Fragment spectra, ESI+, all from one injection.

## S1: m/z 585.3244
strong (>30%): 101.0710 [C4H9N2O+] 115.0867 [C5H11N2O+] 197.1288 [C10H17N2O2+] 226.1189 [C10H16N3O3+] 227.1223 340.2064 439.2748 [C18H39N4O8+ (C8H6N2O lost)] 487.2598
medium (5-30%): 84.0444 [C4H6NO+] 148.0606 [C5H10NO4+] 169.1338 [C9H17N2O+] 198.1324 325.1877 [C15H25N4O4+] 326.1908 339.2033 [C16H27N4O4+] 372.1967 [C13H30N3O9+] 470.2333 486.2567
ID: Tentatively CC(C)CC(NC(=O)C(CCC(N)=O)NC(=O)C1CCCN1C(=O)C(N)C(C)C)C(=O)NC(CCC(=O)O)C(=O)O or a related isomer (C26H44N6O9, [M+H]+). Likely class: Polypeptides. Eluted at 4.4 min.
Structure candidates for C26H44N6O9 [M+H]+, most likely first: CC(C)CC(NC(=O)C(CCC(N)=O)NC(=O)C1CCCN1C(=O)C(N)C(C)C)C(=O)NC(CCC(=O)O)C(=O)O (0.16); CCC(C)C(NC(=O)C(CCC(N)=O)NC(=O)C1CCCN1C(=O)C(N)C(C)C)C(=O)NC(CCC(=O)O)C(=O)O (in silico) (0.03); none of these (0.81)

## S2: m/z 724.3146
strong (>30%): 437.2064 [C25H29N2O5+] 438.2094 [C18H28N7O6+] 620.2796
medium (5-30%): 120.0815 [C8H10N+] 121.0848 157.0982 167.0827 171.0776 185.0934 207.1142 217.0834 [C9H9N6O+] 235.1093 253.1199 [C13H13N6+] 288.1210 [C12H14N7O2+] 315.1554 509.2469 602.2693 707.3127 [C31H45N7O12+•]
ID: Ion C31H46N7O13+, likely [M+H]+ of C31H45N7O13; structure open. A better scan would help confirm this. Eluted at 4.4 min.

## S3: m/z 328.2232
strong (>30%): 72.0806 [C4H10N+] 86.0963 [C5H12N+] 116.0704 [C5H10NO2+] 185.1647 [C10H21N2O+ (C6H9NO3 lost)] 213.1596 [C11H21N2O2+ (C5H9NO2 lost)]
medium (5-30%): 70.0650 [C4H8N+] 215.1389 [C10H19N2O3+ (C6H11NO lost)] 229.1545 [C11H21N2O3+ (C5H9NO lost)]
ID: Tentatively Leu-Val-Pro, CC(C)CC(N)C(=O)NC(C(=O)N1CCCC1C(=O)O)C(C)C or a related isomer (C16H29N3O4, [M+H]+). Eluted at 4.4 min.
Structure candidates for C16H29N3O4 [M+H]+, most likely first: Ile-Val-Pro, CCC(C)C(N)C(=O)NC(C(=O)N1CCCC1C(=O)O)C(C)C (0.10); Val-Ile-Pro, CCC(C)C(NC(=O)C(N)C(C)C)C(=O)N1CCCC1C(=O)O (0.08); Leu-Val-Pro, CC(C)CC(N)C(=O)NC(C(=O)N1CCCC1C(=O)O)C(C)C (0.06); Val-Leu-Pro, CC(C)CC(NC(=O)C(N)C(C)C)C(=O)N1CCCC1C(=O)O (0.04); none of these (0.72)

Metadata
Organism: Bifidobacterium longum
Instrument: Orbitrap Fusion Lumos
Preparation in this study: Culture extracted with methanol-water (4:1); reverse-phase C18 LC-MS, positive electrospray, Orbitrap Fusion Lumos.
Material: culture
Extract: methanol-water (4:1)
Treatment: GR-7 (bile salt hydrolase inhibitor) with cholic acid and deoxycholic acid
Time: 8 hours
Method: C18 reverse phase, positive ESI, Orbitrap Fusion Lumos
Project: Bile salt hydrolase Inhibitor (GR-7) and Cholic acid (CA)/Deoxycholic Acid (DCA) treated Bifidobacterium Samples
Tags: Bifidobacterium, Bile Acids, GR-7
